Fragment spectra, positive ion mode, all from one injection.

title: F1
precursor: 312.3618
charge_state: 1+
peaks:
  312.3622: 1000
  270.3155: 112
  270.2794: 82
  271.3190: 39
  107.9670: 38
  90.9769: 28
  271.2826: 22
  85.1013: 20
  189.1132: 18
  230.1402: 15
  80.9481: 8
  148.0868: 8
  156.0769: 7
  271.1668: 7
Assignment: Ion C21H46N+, likely [M+H]+ of C21H45N; structure open. Eluted at 2.9 min.

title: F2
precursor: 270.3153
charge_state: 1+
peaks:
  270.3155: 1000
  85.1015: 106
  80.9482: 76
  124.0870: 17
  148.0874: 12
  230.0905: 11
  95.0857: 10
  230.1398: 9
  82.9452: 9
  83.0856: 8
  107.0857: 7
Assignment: Ion formula probably C18H40N+. This spectrum alone may not be enough to confirm it. Eluted at 2.9 min.

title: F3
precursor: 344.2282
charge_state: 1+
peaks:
  89.0599: 1000  # C4H9O2+ (*CCOCCO)
  133.0860: 754  # C6H13O3+ (*CCOCCOCCO)
  327.2014: 438  # C14H31O8+ (loss of NH3)
  163.0755: 406  # C10H11O2+
  105.0337: 281  # C7H5O+
  177.1125: 241  # C8H17O4+ (*CCOCCOCCOCCO)
  80.9481: 127
  328.2047: 111
  107.9664: 62
  134.0895: 60
  90.9768: 57
  164.0786: 33
  90.0632: 33
  87.0444: 31
Assignment: Likely heptaethylene glycol, OCCOCCOCCOCCOCCOCCOCCO (C14H30O8, [M+NH4]+). Likely class: Organooxygen compounds. Confidence 0.86. Eluted at 2.9 min.
Chance of each structure for C14H30O8 [M+NH4]+: heptaethylene glycol, OCCOCCOCCOCCOCCOCCOCCO 86%; something else 14%

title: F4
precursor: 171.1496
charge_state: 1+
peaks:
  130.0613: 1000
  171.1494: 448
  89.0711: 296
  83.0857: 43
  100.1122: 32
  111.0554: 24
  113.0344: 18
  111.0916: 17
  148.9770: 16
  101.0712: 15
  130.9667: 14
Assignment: Ion C9H19N2O+, likely [M+H]+ of C9H18N2O; structure open. Much of the strong signal is not assigned to this ion. Eluted at 2.9 min.

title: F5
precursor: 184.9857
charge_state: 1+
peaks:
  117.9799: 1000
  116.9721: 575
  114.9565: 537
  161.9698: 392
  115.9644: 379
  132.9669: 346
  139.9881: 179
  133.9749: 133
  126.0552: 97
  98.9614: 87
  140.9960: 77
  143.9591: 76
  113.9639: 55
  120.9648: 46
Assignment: Reads as inorganic or metal-containing ion. Confidence 0.80. Eluted at 2.9 min.

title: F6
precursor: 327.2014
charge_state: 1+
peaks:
  89.0599: 1000  # C4H9O2+ (*CCOCCO)
  133.0862: 577  # C6H13O3+ (*CCOCCOCCO)
  310.3098: 371
  80.9482: 175
  177.1121: 153  # C8H17O4+ (*CCOCCOCCOCCO)
  285.2983: 103
  283.1747: 89  # C12H27O7+ (loss of C2H4O)
  327.2008: 84  # C14H31O8+ precursor
  311.3134: 79
  261.8946: 73
  263.8900: 72
  98.9843: 60
  303.9185: 44
  87.0443: 35
Assignment: Likely heptaethylene glycol, OCCOCCOCCOCCOCCOCCOCCO (C14H30O8, [M+H]+). A better scan would help confirm this. Confidence 0.86. Eluted at 2.9 min.
Chance of each structure for C14H30O8 [M+H]+: heptaethylene glycol, OCCOCCOCCOCCOCCOCCOCCO 86%; something else 14%

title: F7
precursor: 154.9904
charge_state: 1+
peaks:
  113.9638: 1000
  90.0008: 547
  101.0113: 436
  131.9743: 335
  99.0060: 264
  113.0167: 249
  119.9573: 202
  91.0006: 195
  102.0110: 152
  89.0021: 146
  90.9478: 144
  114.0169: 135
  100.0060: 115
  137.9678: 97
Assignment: Reads as iron adduct ion (FeC4H7N2O+). Confidence 0.91. Eluted at 3.0 min.

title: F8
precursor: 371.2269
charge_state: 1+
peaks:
  124.0871: 1000
  89.0599: 758  # C4H9O2+
  133.0861: 475  # C6H13O3+
  177.1123: 130  # C8H17O4+
  325.3302: 106
  90.9768: 100
  125.0912: 90
  327.1999: 81  # C14H31O8+ (loss of C2H4O)
  371.2294: 52  # C16H35O9+ precursor
  134.0892: 29
  87.0442: 27
  247.1677: 23
  178.1160: 16
  283.2609: 16
Assignment: Ion formula probably C16H35O9+. A better scan would help confirm this. Confidence 0.75. Eluted at 3.0 min.

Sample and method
Instrument: Q Exactive
Run type: blank
Method: C18 UHPLC, Q Exactive, positive mode
Data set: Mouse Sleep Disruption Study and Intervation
